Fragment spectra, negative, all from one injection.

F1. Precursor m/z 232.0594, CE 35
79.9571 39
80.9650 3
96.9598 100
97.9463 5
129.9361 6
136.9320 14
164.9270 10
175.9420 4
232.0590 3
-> Reads as multiply charged ion. This ion alone may not settle the call. Elutes at 726 s.

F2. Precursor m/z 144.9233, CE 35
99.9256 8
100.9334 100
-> Reads as inorganic or metal-containing ion. Elutes at 724 s.

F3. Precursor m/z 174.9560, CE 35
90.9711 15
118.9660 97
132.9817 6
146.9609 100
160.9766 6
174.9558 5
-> Likely calcium adduct ion: CaC3H3O6-. Elutes at 727 s.

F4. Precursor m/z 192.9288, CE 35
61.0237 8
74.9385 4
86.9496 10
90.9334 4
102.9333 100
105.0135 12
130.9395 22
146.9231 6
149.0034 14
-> Reads as inorganic or metal-containing ion. Elutes at 726 s.

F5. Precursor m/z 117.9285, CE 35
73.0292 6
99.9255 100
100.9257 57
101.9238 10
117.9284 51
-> Reads as inorganic or metal-containing ion. Elutes at 726 s.

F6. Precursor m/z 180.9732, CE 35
58.0689 4
84.9904 5 CF3O- (loss of C2HNaO3)
90.9042 4
92.9198 13
92.9935 92
108.0214 6
112.9854 100 C2F3O2- (loss of CHNaO2)
136.8719 83
136.9834 78 C2HF3NaO2- (loss of CO2)
180.9736 16 precursor
-> [M-H+HCOONa]- of C2HF3O2; best candidate, uncertain: Trifluoroacetic acid, O=C(O)C(F)(F)F. This ion alone may not settle the call. Elutes at 724 s.

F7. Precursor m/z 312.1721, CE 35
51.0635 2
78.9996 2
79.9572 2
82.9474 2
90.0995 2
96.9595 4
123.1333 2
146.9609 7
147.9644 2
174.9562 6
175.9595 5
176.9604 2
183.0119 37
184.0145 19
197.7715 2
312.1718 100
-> Ion formula C17H27O3S-; adduct and structure open. What was isolated is the M+1 isotope of that ion. Elutes at 724 s.

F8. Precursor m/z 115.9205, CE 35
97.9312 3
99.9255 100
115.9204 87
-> Reads as inorganic or metal-containing ion. This scan alone may not settle the call. Elutes at 726 s.

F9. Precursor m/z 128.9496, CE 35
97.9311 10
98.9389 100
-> Reads as inorganic or metal-containing ion. Elutes at 727 s.

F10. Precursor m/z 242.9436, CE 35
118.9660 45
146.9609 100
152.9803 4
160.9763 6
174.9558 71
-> Reads as inorganic or metal-containing ion. Elutes at 726 s.

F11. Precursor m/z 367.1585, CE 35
73.9363 3
76.0882 3
96.9598 100 HO4S-
246.8433 3
367.1583 73 precursor
-> [M-H]- of C19H28O5S; best candidate, uncertain: dehydroepiandrosterone sulfate, CC12CCC3C(CC=C4CC(OS(=O)(=O)O)CCC43C)C1CCC2=O. Elutes at 725 s.
Structure candidates for C19H28O5S [M-H]-, most likely first: dehydroepiandrosterone sulfate, CC12CCC3C(CC=C4CC(OS(=O)(=O)O)CCC43C)C1CCC2=O: 0.66 | CC1CC2C(CC=C3CC(OS(=O)(=O)O)CCC32C)C2CCC(=O)C12: 0.11 | something else: 0.23

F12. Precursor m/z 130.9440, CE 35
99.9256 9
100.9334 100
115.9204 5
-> Reads as inorganic or metal-containing ion. Elutes at 727 s.

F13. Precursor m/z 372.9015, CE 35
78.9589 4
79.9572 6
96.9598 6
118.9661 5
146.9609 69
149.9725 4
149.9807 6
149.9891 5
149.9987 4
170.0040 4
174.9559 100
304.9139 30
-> Reads as inorganic or metal-containing ion. Elutes at 725 s.

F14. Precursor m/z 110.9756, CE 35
57.9858 4
79.9571 95
80.9650 6 HO3S- (loss of CH2O)
95.9521 15
110.9754 100 precursor
-> [M-H]- of CH4O4S, probably Methyl bisulfate, COS(=O)(=O)O. The spectrum may be mixed. Elutes at 725 s.
Structure candidates for CH4O4S [M-H]-, most likely first: Methyl bisulfate, COS(=O)(=O)O: 0.81 | something else: 0.19

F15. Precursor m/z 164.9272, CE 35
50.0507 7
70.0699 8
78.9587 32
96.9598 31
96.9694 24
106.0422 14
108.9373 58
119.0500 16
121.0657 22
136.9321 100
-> Reads as inorganic or metal-containing ion. Elutes at 723 s.

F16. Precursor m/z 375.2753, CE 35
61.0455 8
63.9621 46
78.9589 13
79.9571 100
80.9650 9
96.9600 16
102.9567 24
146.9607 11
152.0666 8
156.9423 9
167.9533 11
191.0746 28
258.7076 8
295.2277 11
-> Ion formula C20H39O6-; adduct and structure open. This scan alone may not settle the call. Some main peaks are unassigned, so the spectrum may be mixed. Elutes at 725 s.

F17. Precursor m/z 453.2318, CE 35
78.9588 4
96.9598 100 HO4S-
112.9853 37
146.9610 9
149.9681 4
149.9764 7
149.9850 9
149.9945 6
150.0025 6
150.0117 4
164.9273 6
174.9560 13
180.9729 4
197.9513 4
248.9610 5
304.9134 4
411.3102 4
453.2316 71 precursor
-> Likely formula C24H38O6S ([M-H]-, ion C24H37O6S-). This scan alone may not settle the call. Elutes at 727 s.
Structure candidates for C24H38O6S [M-H]-, most likely first: CC(CCC(=O)O)C1CCC2C3CC=C4CC(OS(=O)(=O)O)CCC4(C)C3CCC12C: 0.18 | CC(CCC(=O)O)C1CCC2C3C4CC5CC(CCC5(C)C3CCC12C)OS(=O)(=O)O4: 0.08 | CC(=O)CC(C)C1CCC2C3CC(O)C4CC(OS(=O)(=O)O)CCC4(C)C3=CCC12C: 0.06 | something else: 0.68

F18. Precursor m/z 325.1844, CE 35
79.9571 2
100.9138 2
146.9609 2
183.0119 51 C8H7O3S- (loss of C10H22)
184.0199 5
197.0277 2 C9H9O3S- (loss of C9H20)
325.1842 100 precursor
-> Tentatively 4-dodecan-6-ylbenzenesulfonic acid, CCCCCCC(CCCCC)c1ccc(S(=O)(=O)O)cc1 or a related isomer (C18H30O3S, [M-H]-). Elutes at 726 s.
Structure candidates for C18H30O3S [M-H]-, most likely first: 4-dodecan-3-ylbenzenesulfonic acid, CCCCCCCCCC(CC)c1ccc(S(=O)(=O)O)cc1: 0.30 | 4-dodecan-2-ylbenzenesulfonic acid, CCCCCCCCCCC(C)c1ccc(S(=O)(=O)O)cc1: 0.09 | 4-dodecan-6-ylbenzenesulfonic acid, CCCCCCC(CCCCC)c1ccc(S(=O)(=O)O)cc1: 0.03 | 4-(4,6,8-trimethylnonan-3-yl)benzenesulfonic acid, CCC(c1ccc(S(=O)(=O)O)cc1)C(C)CC(C)CC(C)C: 0.03 | something else: 0.55

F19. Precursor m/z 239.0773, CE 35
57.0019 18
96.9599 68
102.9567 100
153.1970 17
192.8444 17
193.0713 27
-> Ion formula C8H15O8-; adduct and structure open. Some main peaks are unassigned, so the spectrum may be mixed. Elutes at 724 s.

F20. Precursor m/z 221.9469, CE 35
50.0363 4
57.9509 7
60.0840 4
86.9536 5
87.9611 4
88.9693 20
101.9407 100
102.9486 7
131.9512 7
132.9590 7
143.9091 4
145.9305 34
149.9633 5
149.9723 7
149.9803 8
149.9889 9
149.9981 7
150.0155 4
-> Reads as inorganic or metal-containing ion. Elutes at 723 s.

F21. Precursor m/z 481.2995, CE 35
93.0435 3
96.9598 100 HO4S-
152.9954 7
174.9558 4
232.1327 3
266.8730 4
267.7835 3
332.2043 3
339.3795 3
413.1996 4
413.3295 4
481.2990 90 precursor
-> Likely formula C27H46O5S ([M-H]-, ion C27H45O5S-). This scan alone may not settle the call. Elutes at 727 s.
Structure candidates for C27H46O5S [M-H]-, most likely first: larsucosterol, CC(CCCC(C)(C)O)C1CCC2C3CC=C4CC(OS(=O)(=O)O)CCC4(C)C3CCC12C: 0.41 | CC(C)CCCC(C)C1CCC2C3CC4OC45CC(OS(=O)(=O)O)CCC5(C)C3CCC12C: 0.07 | hydroxycholesterol 3-sulfate, CC(C)C(O)CCC(C)C1CCC2C3CC=C4CC(OS(=O)(=O)O)CCC4(C)C3CCC12C: 0.04 | hydroxycholesterol 24-sulfate, CC(C)C(CCC(C)C1CCC2C3CC=C4CC(O)CCC4(C)C3CCC12C)OS(=O)(=O)O: 0.04 | CC(C)CCCC(C)C1CCC2C3C(O)C=C4CC(OS(=O)(=O)O)CCC4(C)C3CCC12C: 0.04 | something else: 0.40

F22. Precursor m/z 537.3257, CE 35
79.9571 2
90.9208 1
96.9598 13 HO4S-
112.9857 2
157.1368 1
209.1789 1
299.8124 1
346.4105 1
389.2504 1 C24H37O2S- (loss of C6H12O4)
393.9885 1
411.3410 1
501.3250 1
537.3258 100 precursor
-> Ion formula probably C30H49O6S-. Elutes at 724 s.
Structure candidates for C30H50O6S [M-H]-, most likely first: CC(C)=CC(O)CC(C)C1CCC2(C)C3CCC4C(C)(CO)C(OS(=O)(=O)O)CCC45CC35CCC12C: 0.16 | something else: 0.84

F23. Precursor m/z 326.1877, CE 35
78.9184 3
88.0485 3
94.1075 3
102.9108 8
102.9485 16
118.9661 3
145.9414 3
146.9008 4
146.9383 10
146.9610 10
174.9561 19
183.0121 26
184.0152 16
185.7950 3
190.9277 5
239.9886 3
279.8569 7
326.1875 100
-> Ion formula C18H29O3S-; adduct and structure open. What was isolated is the M+1 isotope of that ion. Elutes at 726 s.

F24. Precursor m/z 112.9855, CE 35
68.9955 100 CF3- (loss of CO2)
84.9905 5 CF3O- (loss of CO)
-> [M-H]- of C2HF3O2, probably Trifluoroacetic acid, O=C(O)C(F)(F)F. Elutes at 727 s.
Structure candidates for C2HF3O2 [M-H]-, most likely first: Trifluoroacetic acid, O=C(O)C(F)(F)F: 0.81 | something else: 0.19

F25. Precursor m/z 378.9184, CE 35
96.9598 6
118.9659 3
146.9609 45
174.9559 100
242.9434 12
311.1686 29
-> Reads as inorganic or metal-containing ion. Elutes at 725 s.

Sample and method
Source: Homo sapiens
Instrument: Thermo Fusion Tribrid Orbitrap
Preparation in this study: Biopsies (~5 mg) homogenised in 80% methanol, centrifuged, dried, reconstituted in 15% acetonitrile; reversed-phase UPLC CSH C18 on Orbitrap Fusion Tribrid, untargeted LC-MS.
Sample metadata: treatment: before FMT-AID; clinical group: ulcerative colitis; material: colon biopsy; factor: Pre-FMT; chromatography: Reversed phase; ACQUITY UPLC CSH C18 (100 x 1 mm, 1.7 um)
Study: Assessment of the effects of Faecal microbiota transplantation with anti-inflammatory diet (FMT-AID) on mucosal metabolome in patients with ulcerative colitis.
